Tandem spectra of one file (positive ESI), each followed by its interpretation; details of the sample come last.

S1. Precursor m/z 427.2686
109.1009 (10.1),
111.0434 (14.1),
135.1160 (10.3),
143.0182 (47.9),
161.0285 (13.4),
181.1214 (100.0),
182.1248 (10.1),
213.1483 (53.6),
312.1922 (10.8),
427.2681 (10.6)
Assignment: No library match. Formula: undetermined. Small ions: 135.1160 C10H15+, 109.1009 C8H13+. RT = 8.7 min

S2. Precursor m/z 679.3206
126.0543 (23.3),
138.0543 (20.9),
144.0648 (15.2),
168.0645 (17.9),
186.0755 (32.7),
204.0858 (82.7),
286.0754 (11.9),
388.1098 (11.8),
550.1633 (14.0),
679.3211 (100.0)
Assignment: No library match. Formula: undetermined. Small ions: 144.0648 C6H10NO3+. RT = 7.4 min

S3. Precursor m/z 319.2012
91.0541 (9.9) [C7H7+],
100.1120 (3.4),
118.0652 (7.9) [C8H8N+],
145.1013 (8.8) [C11H13+],
160.1118 (3.6),
174.1275 (37.6) [C12H16N+],
175.1309 (4.5),
220.1331 (100.0) [C13H18NO2+ (loss of C5H9NO)],
221.1361 (15.5),
319.2011 (8.4) [C18H27N2O3+ (precursor)]
Assignment: Tentative composition C18H27N2O3+. Estimated probability 0.54. RT = 6.9 min

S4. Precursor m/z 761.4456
109.1008 (21.4) [C8H13+],
121.1008 (20.3) [C9H13+],
159.1159 (16.2) [C12H15+],
204.0860 (16.1),
213.1634 (17.3) [C16H21+],
297.2207 (17.5) [C21H29O+],
419.3303 (73.5) [C30H43O+],
420.3346 (24.6),
437.3412 (100.0) [C30H45O2+],
438.3448 (36.5)
Assignment: Tentative composition C42H65O12+. Estimated probability 0.79. RT = 7.5 min

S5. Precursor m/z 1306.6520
126.0543 (10.0) [C6H8NO2+],
138.0542 (7.6) [C7H8NO2+],
168.0648 (12.1) [C8H10NO3+],
186.0753 (15.0) [C8H12NO4+],
204.0858 (100.0) [C8H14NO5+],
205.0890 (9.1),
366.1390 (13.6) [C14H24NO10+],
528.1917 (25.6),
624.2133 (10.6),
660.2344 (9.4)
Assignment: Ion C61H100N3O27+, likely [M+NH4]+ of C61H96N2O27; structure open. Estimated probability 0.74. RT = 7.2 min

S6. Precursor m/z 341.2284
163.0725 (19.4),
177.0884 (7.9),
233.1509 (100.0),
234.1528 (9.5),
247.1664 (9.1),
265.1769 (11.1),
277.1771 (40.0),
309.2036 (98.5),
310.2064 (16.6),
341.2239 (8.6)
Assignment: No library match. Formula: undetermined. Mass differences fit CH4O to 309.2036. RT = 6.7 min

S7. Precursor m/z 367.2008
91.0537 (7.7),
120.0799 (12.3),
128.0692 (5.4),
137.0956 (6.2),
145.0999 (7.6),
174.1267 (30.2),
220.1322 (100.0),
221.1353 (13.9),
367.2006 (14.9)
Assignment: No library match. Ranked ion formulas (unconfirmed): C22H27N2O3+ (89% of fragment height). If right, neutral C22H26N2O3, [M+H]+. Assuming C22H27N2O3+: fragments: 220.1322 C13H18NO2+, 174.1267 C12H16N+, 145.0999 C11H13+, 137.0956 C9H13O+, 128.0692 C6H10NO2+, 120.0799 C8H10N+, 91.0537 C7H7+. RT = 8.4 min

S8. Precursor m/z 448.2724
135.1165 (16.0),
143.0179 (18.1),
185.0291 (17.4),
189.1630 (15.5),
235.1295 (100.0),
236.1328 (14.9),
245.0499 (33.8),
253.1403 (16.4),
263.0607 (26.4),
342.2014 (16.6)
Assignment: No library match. Formula: undetermined. Small ions: 135.1165 C10H15+. RT = 8.8 min

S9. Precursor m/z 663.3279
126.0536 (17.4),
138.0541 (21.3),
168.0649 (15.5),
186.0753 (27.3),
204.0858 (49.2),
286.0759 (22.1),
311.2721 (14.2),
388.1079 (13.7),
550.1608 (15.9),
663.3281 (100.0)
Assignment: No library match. Formula: undetermined. RT = 8.4 min

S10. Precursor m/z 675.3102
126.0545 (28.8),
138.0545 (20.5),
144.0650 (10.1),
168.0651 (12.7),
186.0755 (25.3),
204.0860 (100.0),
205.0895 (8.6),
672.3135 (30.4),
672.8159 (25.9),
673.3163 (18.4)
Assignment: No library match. Formula: undetermined. Small ions: 144.0650 C6H10NO3+. RT = 6.7 min

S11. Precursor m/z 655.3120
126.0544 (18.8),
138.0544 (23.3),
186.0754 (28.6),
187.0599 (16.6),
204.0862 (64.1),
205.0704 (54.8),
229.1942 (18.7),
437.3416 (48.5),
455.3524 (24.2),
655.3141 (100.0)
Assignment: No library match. Formula: undetermined. RT = 7.8 min

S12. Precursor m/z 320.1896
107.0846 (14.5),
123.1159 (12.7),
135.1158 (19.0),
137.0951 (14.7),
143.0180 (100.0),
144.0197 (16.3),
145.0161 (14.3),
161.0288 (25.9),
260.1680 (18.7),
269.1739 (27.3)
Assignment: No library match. Formula: undetermined. Mass differences fit C2H4O2 to 260.1680. Small ions: 123.1159 C9H15+. RT = 8.6 min

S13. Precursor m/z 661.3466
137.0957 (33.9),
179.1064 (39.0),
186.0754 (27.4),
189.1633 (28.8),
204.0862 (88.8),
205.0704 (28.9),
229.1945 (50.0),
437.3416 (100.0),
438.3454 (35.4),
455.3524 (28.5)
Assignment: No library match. Formula: undetermined. RT = 7.6 min

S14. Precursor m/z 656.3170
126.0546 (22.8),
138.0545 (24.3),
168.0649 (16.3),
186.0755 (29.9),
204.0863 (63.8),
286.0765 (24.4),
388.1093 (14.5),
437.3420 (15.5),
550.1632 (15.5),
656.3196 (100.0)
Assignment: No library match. Formula: undetermined. RT = 7.9 min

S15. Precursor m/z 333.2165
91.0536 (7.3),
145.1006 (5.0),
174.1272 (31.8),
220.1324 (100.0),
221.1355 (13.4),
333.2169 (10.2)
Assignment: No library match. Ranked ion formulas (unconfirmed): C19H29N2O3+ (85% of fragment height). If right, neutral C19H28N2O3, [M+H]+. Assuming C19H29N2O3+: fragment formulas: 220.1324 C13H18NO2+, 174.1272 C12H16N+, 145.1006 C11H13+, 91.0536 C7H7+. RT = 7.9 min

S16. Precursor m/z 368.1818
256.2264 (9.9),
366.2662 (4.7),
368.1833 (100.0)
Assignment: Ion formula C20H27NNaO4+; adduct and structure open. Another ion of the same compound would help confirm this. RT = 9.1 min

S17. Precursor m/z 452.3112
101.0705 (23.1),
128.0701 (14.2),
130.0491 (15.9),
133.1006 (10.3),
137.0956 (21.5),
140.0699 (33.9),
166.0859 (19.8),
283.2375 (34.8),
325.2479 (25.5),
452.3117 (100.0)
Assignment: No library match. Ranked ion formulas (unconfirmed): C24H42N3O5+ (93% of fragment height). Small ions: 133.1006 C10H13+, 130.0491 C5H8NO3+, 101.0705 C4H9N2O+. RT = 8.9 min

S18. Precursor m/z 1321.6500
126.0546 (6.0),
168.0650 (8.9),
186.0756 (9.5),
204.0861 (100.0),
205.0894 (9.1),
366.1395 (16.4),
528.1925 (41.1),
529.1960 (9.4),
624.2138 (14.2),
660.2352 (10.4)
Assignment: Ion formula C62H99N2O28+; adduct and structure open. Likely class: Steroids and steroid derivatives. What was isolated is the M+2 isotope of that ion. Estimated probability 0.95. RT = 7.2 min

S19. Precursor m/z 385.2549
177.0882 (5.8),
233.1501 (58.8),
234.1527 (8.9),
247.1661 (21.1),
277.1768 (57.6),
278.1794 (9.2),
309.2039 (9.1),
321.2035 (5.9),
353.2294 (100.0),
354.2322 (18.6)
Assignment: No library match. Formula: undetermined. Mass differences fit CH4O to 353.2294. RT = 8.3 min

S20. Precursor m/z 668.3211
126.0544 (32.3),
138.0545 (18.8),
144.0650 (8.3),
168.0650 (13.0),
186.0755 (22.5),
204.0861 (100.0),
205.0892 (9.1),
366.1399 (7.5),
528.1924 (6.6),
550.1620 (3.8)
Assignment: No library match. Ranked ion formulas (unconfirmed): C40H46NO8+ (92% of fragment height). Small ions: 144.0650 C6H10NO3+. RT = 6.7 min

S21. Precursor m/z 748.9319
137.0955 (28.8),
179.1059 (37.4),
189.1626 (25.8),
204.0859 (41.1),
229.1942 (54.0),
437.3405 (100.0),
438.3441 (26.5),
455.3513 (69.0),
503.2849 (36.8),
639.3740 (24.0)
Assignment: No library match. Formula: undetermined. RT = 8.6 min

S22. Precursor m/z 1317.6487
126.0547 (10.0) [C6H8NO2+],
138.0547 (6.8) [C7H8NO2+],
168.0653 (11.8) [C8H10NO3+],
186.0758 (14.4) [C8H12NO4+],
204.0863 (100.0) [C8H14NO5+],
205.0896 (6.8),
366.1399 (14.2) [C14H24NO10+],
528.1926 (24.7),
624.2140 (9.2),
660.2356 (8.0)
Assignment: Likely Sarasinoside H2/I2, COC1CC(C(C)CC(=O)C=C(C)C)C2(C)CCC3(O)C(=C12)CCC1C(C)(C)C(OC2OCC(OC4OC(CO)C(O)C(O)C4NC(C)=O)C(O)C2OC2OC(COC4OC(CO)C(O)C(O)C4OC4OC(CO)C(O)C(O)C4O)C(O)C(O)C2NC(C)=O)CCC13C or a close isomer (C63H102N2O28, [M+H-H2O]+). Likely class: Steroids and steroid derivatives. Estimated probability 0.78. RT = 6.7 min.
Structure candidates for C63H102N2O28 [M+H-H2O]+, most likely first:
  Sarasinoside H2/I2, COC1CC(C(C)CC(=O)C=C(C)C)C2(C)CCC3(O)C(=C12)CCC1C(C)(C)C(OC2OCC(OC4OC(CO)C(O)C(O)C4NC(C)=O)C(O)C2OC2OC(COC4OC(CO)C(O)C(O)C4OC4OC(CO)C(O)C(O)C4O)C(O)C(O)C2NC(C)=O)CCC13C 0.11
  other 0.89

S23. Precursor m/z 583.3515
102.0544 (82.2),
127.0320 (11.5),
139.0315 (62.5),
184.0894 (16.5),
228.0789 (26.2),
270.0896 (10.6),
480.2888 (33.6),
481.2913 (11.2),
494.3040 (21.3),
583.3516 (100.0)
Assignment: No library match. Formula: undetermined. Small ions: 102.0544 C4H8NO2+. RT = 8.7 min

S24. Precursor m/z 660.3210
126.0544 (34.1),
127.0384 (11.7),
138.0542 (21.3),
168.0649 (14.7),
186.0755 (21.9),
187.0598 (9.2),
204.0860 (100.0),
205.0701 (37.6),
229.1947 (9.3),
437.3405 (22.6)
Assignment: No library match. Ranked ion formulas (unconfirmed): C31H50NO14+ (96% of fragment height). RT = 7.4 min

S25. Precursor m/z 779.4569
133.1011 (11.5) [C10H13+],
137.0960 (31.1) [C9H13O+],
179.1067 (32.3) [C11H15O2+],
189.1637 (28.6) [C14H21+],
229.1954 (45.6) [C17H25+],
419.3312 (13.1) [C30H43O+],
437.3423 (100.0) [C30H45O2+],
438.3463 (33.0),
455.3530 (39.4) [C30H47O3+],
456.3570 (13.7)
Assignment: Tentative composition C42H67O13+. Estimated probability 0.65. RT = 6.9 min

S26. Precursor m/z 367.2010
91.0538 (7.3) [C7H7+],
117.0570 (9.1),
120.0802 (4.4) [C8H10N+],
208.1115 (40.8) [C15H14N+],
209.1151 (6.2),
254.1171 (100.0) [C16H16NO2+],
255.1205 (18.7),
367.2011 (11.5) [C22H27N2O3+ (precursor)]
Assignment: Tentative composition C22H27N2O3+. Estimated probability 0.83. RT = 7.5 min

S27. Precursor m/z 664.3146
126.0543 (35.3) [C6H8NO2+],
138.0543 (26.2) [C7H8NO2+],
144.0651 (11.1) [C6H10NO3+],
168.0646 (18.8) [C8H10NO3+],
186.0750 (33.7) [C8H12NO4+],
204.0860 (100.0) [C8H14NO5+],
205.0891 (13.1),
286.0764 (11.3) [C8H16NO10+],
388.1085 (7.6) [C12H22NO13+],
664.3163 (44.5) [C30H50NO15+ (precursor)]
Assignment: Tentative composition C30H50NO15+. Estimated probability 0.65. RT = 7.4 min

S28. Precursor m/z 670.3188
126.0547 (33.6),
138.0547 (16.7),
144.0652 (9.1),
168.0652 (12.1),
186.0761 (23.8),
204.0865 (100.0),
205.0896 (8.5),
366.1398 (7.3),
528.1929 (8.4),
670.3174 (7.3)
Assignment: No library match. Ranked ion formulas (unconfirmed): C29H53NO14P+ (97% of fragment height). Small ions: 144.0652 C6H10NO3+. RT = 6.8 min

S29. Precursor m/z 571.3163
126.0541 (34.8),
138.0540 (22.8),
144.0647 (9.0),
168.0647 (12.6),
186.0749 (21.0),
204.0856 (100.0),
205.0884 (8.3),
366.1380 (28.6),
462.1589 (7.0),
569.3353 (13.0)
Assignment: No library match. Formula: undetermined. Small ions: 144.0647 C6H10NO3+. RT = 8.4 min

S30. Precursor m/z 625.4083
107.0850 (20.2) [C8H11+],
109.1005 (26.9) [C8H13+],
119.0852 (20.4) [C9H11+],
121.1004 (32.3) [C9H13+],
147.1158 (20.1) [C11H15+],
189.1623 (22.2) [C14H21+],
421.3466 (100.0) [C30H45O+],
422.3496 (32.1),
622.0289 (21.3),
625.4105 (25.6) [C38H57O7+ (precursor)]
Assignment: Tentative composition C38H57O7+. Estimated probability 0.78. RT = 8.9 min

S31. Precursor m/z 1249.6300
126.0545 (12.3) [C6H8NO2+],
138.0543 (7.3) [C7H8NO2+],
168.0650 (12.0) [C8H10NO3+],
186.0754 (14.9) [C8H12NO4+],
204.0860 (100.0) [C8H14NO5+],
205.0892 (8.9),
366.1389 (11.2) [C14H24NO10+],
528.1917 (27.3),
624.2126 (10.7),
660.2343 (7.8)
Assignment: [M+H]+ of C59H96N2O26; a weak lead is CC(=O)CC(C)C1CCC2C3=C(CCC21C)C1(C)CCC(OC2OCC(OC4OC(CO)C(O)C(O)C4NC(C)=O)C(O)C2OC2OC(COC4OC(CO)C(O)C(O)C4OC4OC(CO)C(O)C(O)C4O)C(O)C(O)C2NC(C)=O)C(C)(C)C1CC3 or something close to it. Likely class: Organooxygen compounds. Estimated probability 0.51. RT = 7.2 min.
Structure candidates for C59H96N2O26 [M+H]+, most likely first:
  CC(=O)CC(C)C1CCC2C3=C(CCC21C)C1(C)CCC(OC2OCC(OC4OC(CO)C(O)C(O)C4NC(C)=O)C(O)C2OC2OC(COC4OC(CO)C(O)C(O)C4OC4OC(CO)C(O)C(O)C4O)C(O)C(O)C2NC(C)=O)C(C)(C)C1CC3 0.29
  other 0.71

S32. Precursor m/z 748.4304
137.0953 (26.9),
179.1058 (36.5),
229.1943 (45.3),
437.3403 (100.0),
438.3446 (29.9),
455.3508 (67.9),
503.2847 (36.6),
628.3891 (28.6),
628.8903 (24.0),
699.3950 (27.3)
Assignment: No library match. Formula: undetermined. RT = 8.6 min

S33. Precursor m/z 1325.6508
126.0547 (6.8) [C6H8NO2+],
168.0652 (8.7) [C8H10NO3+],
186.0752 (10.0) [C8H12NO4+],
204.0859 (100.0) [C8H14NO5+],
205.0893 (12.1),
366.1396 (16.3) [C14H24NO10+],
528.1925 (41.2),
529.1958 (11.8),
624.2133 (13.2),
660.2343 (9.5)
Assignment: Tentative composition C61H101N2O29+. Another ion of the same compound would help confirm this. Estimated probability 0.69. RT = 6.8 min

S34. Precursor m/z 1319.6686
126.0542 (9.9) [C6H8NO2+],
138.0540 (4.8) [C7H8NO2+],
168.0642 (8.1) [C8H10NO3+],
186.0751 (11.6) [C8H12NO4+],
204.0856 (100.0) [C8H14NO5+],
205.0892 (7.9),
366.1384 (21.0) [C14H24NO10+],
367.1420 (3.1),
528.1913 (27.8),
529.1942 (5.9)
Assignment: Ion formula C63H103N2O27+; adduct and structure open. A better scan would help confirm this. Estimated probability 0.98. RT = 7.9 min

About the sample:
Sample origin: Melophlus (sponge)
Setting: Guam
Method: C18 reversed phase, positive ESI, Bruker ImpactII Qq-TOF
Extract: dichloromethane-methanol (1:1)
Material: frozen sponge tissue
Study: Mass spec data for marine sponges of disparate phylogeny
Accession: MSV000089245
